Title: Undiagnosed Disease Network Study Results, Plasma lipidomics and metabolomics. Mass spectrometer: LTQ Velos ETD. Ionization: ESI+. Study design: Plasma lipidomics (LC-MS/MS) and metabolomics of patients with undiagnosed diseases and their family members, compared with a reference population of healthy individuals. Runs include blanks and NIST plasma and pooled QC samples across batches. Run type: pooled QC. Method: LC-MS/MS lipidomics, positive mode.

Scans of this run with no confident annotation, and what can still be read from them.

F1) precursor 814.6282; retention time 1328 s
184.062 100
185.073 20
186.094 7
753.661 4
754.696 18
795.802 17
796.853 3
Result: The ion is C46H89NO8P+. This scan alone may not settle the call.

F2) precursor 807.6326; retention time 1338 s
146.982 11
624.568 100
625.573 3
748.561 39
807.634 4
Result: A weak lead: SM 40:2;O2, C45H89N2O6P, [M+Na]+.
Peaks:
- 807.634 C45H89N2NaO6P+ (precursor)
- 748.561 C42H80NNaO6P+ (C3H9N lost)
- 146.982 C2H5NaO4P+

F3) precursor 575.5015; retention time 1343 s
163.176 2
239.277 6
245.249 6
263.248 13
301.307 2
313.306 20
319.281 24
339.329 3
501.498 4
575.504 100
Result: The ion is C37H67O4+. This scan alone may not settle the call.

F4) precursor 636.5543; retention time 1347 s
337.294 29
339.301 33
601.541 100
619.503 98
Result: A weak lead: Cer 39:3;O4, C39H73NO5, [M+H]+.

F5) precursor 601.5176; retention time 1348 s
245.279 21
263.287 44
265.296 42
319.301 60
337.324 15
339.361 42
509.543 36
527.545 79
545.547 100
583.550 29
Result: Tentative composition C39H69O4+.

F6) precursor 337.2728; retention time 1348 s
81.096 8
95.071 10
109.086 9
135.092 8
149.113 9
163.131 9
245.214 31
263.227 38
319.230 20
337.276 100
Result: Small ions: 135.092 C8H11N2+.

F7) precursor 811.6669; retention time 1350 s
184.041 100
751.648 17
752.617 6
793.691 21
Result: Tentative composition C47H92N2O6P+. This scan alone may not settle the call.

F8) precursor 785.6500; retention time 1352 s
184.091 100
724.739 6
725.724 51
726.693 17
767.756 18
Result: Tentative composition C45H90N2O6P+. Some main peaks are unassigned, so the spectrum may be mixed.
